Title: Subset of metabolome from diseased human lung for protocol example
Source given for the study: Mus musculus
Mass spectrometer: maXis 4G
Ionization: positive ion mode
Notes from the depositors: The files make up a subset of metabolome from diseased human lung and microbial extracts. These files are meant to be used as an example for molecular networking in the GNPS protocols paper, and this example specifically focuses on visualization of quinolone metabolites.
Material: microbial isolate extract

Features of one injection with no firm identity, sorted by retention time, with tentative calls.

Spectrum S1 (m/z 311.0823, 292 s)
311.082; 100 precursor | 245.103; 6 C12H13N4O2+ (H2O2S lost) | 230.079; 3 | 218.022; 5 C6H8N3O4S+ from *S(=O)(=O)Nc1cc(OC)nc(OC)n1 | 173.059; 4 | 157.077; 2 C10H9N2+ | 157.050; 2 | 156.077; 39 C6H10N3O2+ from *Nc1cc(OC)nc(OC)n1 | 156.012; 13 C6H6NO2S+ from *S(=O)(=O)c1ccc(N)cc1 | 155.068; 3 | 154.061; 6 C6H8N3O2+ from *Nc1cc(OC)nc(OC)n1 | 141.053; 3 | 109.046; 3 | 108.044; 19 C6H6NO+
ID: [M+H]+ of C12H14N4O4S, probably Sulfadimethoxine, COc1cc(NS(=O)(=O)c2ccc(N)cc2)nc(OC)n1. Confidence 0.78.
Candidates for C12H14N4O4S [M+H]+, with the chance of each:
  Sulfadimethoxine, COc1cc(NS(=O)(=O)c2ccc(N)cc2)nc(OC)n1, p=78%
  sulphamoprine, COc1cc(OC)nc(NS(=O)(=O)c2ccc(N)cc2)n1, p=9%
  Sulfadoxine, COc1ncnc(NS(=O)(=O)c2ccc(N)cc2)c1OC, p=5%
  something else, p=8%

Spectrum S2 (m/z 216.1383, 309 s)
216.138; 100 precursor | 214.122; 2 | 173.084; 1 | 172.075; 9 C11H10NO+ (C3H8 lost) | 161.068; 1 | 160.071; 8 | 159.068; 58 | 158.059; 3 C10H8NO+ (C4H10 lost) | 146.062; 2 | 131.071; 1 | 130.065; 3 C9H8N+ (C5H10O lost)
ID: Tentatively Pseudane V, CCCCCc1cc(=O)c2ccccc2[nH]1 (C14H17NO, [M+H]+). Likely class: Quinolines and derivatives. Confidence 0.55.
Candidates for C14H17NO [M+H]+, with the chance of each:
  Pseudane V, CCCCCc1cc(=O)c2ccccc2[nH]1, p=55%
  2-isopentylquinoline-4-one, CC(C)CCc1cc(=O)c2ccccc2[nH]1, p=10%
  something else, p=35%

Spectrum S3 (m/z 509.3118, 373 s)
509.314; 2 precursor | 285.165; 2 | 284.167; 6 C18H22NO2+ | 269.171; 12 | 268.169; 55 | 267.153; 21 | 266.151; 100 | 245.172; 7 | 244.169; 46 C16H22NO+ | 198.090; 2 | 173.082; 2 | 172.074; 2 | 160.073; 2 | 159.067; 3
ID: Tentative composition C32H42N2NaO2+. Confidence 0.77.

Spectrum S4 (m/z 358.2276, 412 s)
358.227; 100 precursor | 343.202; 5 | 342.198; 12 C23H24N3+ (CH4 lost) | 220.934; 11
ID: Tentative composition C24H28N3+. Confidence 0.88.
Candidates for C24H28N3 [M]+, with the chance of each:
  CNc1ccc(C(=C2C=CC(=[N+](C)C)C=C2)c2ccc(N(C)C)cc2)cc1, p=30%
  CC(C)(C)C1=CC(=Nc2cc(C(C)(C)C)n3ccccc23)c2cccc[n+]21, p=4%
  something else, p=66%

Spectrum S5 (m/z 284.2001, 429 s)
284.200; 100 precursor | 198.090; 7 C13H12NO+ (C6H14 lost) | 188.069; 4 | 186.053; 4 | 185.081; 2 | 175.061; 14 | 174.054; 3 | 173.081; 5 | 172.074; 17 C11H10NO+ | 160.072; 9 | 159.066; 32 | 158.060; 3 C10H8NO+ | 146.058; 5 C9H8NO+ | 130.064; 2 C9H8N+
ID: Ion C19H26NO+, likely [M+H]+ of C19H25NO; structure open. Confidence 0.88.
Candidates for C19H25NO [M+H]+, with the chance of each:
  CCCCCCCC=CCc1cc(=O)c2ccccc2[nH]1 (in silico), p=10%
  something else, p=90%

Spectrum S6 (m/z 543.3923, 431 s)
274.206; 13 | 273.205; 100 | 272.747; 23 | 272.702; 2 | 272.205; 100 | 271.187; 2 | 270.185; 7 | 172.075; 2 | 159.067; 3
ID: Tentative composition C36H51N2O2+. This ion alone may not settle the call. Much of the strong signal is not assigned to this ion.

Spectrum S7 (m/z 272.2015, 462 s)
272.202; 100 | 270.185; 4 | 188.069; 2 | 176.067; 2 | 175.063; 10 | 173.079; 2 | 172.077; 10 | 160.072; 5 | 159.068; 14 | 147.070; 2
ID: Probably not a sample metabolite as such: calcium adduct ion, CaC14H32O2+. Confidence 0.66.

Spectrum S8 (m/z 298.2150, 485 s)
298.214; 100 precursor | 186.091; 9 C12H12NO+ | 185.078; 9 | 184.073; 6 | 175.057; 5 | 173.077; 10 | 172.076; 17 C11H10NO+ | 160.072; 17 | 159.067; 34
ID: Tentative composition C20H28NO+. This ion alone may not settle the call. Confidence 0.64.

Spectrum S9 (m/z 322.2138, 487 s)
322.212; 100 precursor | 320.195; 2 | 198.088; 4 C11H13NNaO+ | 186.090; 3 | 173.082; 4 | 172.075; 13 C11H10NO+ | 160.075; 3 C10H10NO+ | 159.067; 16
ID: [M+Na]+ of C20H29NO; a weak lead is 2-Undecyl-4(1H)-quinolinone, CCCCCCCCCCCc1cc(=O)c2ccccc2[nH]1 or something close to it. Confidence 0.61.
Candidates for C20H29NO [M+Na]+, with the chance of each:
  2-Undecyl-4(1H)-quinolinone, CCCCCCCCCCCc1cc(=O)c2ccccc2[nH]1, p=61%
  something else, p=39%

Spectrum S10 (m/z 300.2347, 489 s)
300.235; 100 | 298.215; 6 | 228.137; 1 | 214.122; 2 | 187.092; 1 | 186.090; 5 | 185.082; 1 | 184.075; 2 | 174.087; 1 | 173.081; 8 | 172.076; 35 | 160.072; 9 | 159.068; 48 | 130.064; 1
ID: Formula candidates: C20H30NO+ 0.57. The first would be C20H29NO as [M+H]+. Assuming C20H30NO+: assigned ions: 214.122 C14H16NO+, 186.090 C12H12NO+, 172.076 C11H10NO+.

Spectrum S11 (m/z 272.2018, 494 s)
272.203; 100 precursor | 270.184; 5 | 188.074; 8 | 175.062; 9 | 173.082; 7 | 172.076; 13 C11H10NO+ | 160.071; 4 | 159.068; 18
ID: [M+H]+ of C18H25NO; probably 2-Nonylquinolin-4(1h)-One, CCCCCCCCCc1cc(=O)c2ccccc2[nH]1 or a near isomer. Likely class: Quinolines and derivatives. Confidence 0.78.
Candidates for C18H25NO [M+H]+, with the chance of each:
  2-Nonylquinolin-4(1h)-One, CCCCCCCCCc1cc(=O)c2ccccc2[nH]1, p=30%
  3-methyl-2-octyl-1H-quinolin-4-one, CCCCCCCCc1[nH]c2ccccc2c(=O)c1C, p=4%
  something else, p=66%

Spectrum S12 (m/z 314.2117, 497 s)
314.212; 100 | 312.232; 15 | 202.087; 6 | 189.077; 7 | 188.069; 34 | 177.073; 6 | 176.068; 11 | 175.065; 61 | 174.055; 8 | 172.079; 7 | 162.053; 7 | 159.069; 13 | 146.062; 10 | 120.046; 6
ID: The ion is C20H28NO2+. A better scan would help confirm this.

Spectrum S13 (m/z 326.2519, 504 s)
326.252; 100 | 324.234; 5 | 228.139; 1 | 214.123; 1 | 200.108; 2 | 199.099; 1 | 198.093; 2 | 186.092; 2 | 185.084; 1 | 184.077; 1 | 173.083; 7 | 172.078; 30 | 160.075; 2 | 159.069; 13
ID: Formula candidates: C19H36NOS+ 0.22.

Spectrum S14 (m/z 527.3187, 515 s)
527.318; 100 precursor | 382.266; 3 | 381.258; 9 C20H38NaO5+ | 357.190; 6 | 343.279; 2 | 342.274; 2 | 212.133; 2 | 211.129; 12 C10H20NaO3+ | 189.149; 2 C10H21O3+ | 173.142; 2 | 172.140; 2 | 171.135; 4 | 169.047; 3 C6H10NaO4+ | 153.127; 2 C10H17O+
ID: [M+Na]+ of C26H48O9; probably Rha-C10-C10, CCCCCCCC(CC(=O)O)OC(=O)CC(CCCCCCC)OC1OC(C)C(O)C(O)C1O or a near isomer. Confidence 0.78.
Candidates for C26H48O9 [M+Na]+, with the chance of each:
  Rha-C10-C10, CCCCCCCC(CC(=O)O)OC(=O)CC(CCCCCCC)OC1OC(C)C(O)C(O)C1O, p=78%
  something else, p=22%

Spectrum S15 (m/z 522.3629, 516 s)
360.282; 21 | 359.279; 86 C20H39O5+ | 342.271; 6 | 341.268; 29 C20H37O4+ | 190.152; 5 | 189.149; 68 C10H21O3+ | 172.141; 12 | 171.137; 100 C10H19O2+ | 164.090; 6 C6H14NO4+ | 154.130; 10 | 153.127; 65 C10H17O+ | 147.066; 7 C6H11O4+ | 135.117; 30 C10H15+ | 129.055; 6 C6H9O3+
ID: Ion C26H52NO9+, likely [M+NH4]+ of C26H48O9; structure open. Confidence 1.00.
Candidates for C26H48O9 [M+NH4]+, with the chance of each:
  Rha-C10-C10, CCCCCCCC(CC(=O)O)OC(=O)CC(CCCCCCC)OC1OC(C)C(O)C(O)C1O, p=30%
  something else, p=70%

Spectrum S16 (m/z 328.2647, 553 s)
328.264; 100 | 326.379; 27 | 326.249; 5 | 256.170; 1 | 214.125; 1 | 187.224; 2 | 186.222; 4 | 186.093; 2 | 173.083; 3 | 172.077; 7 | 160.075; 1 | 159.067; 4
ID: The ion is C22H34NO+.
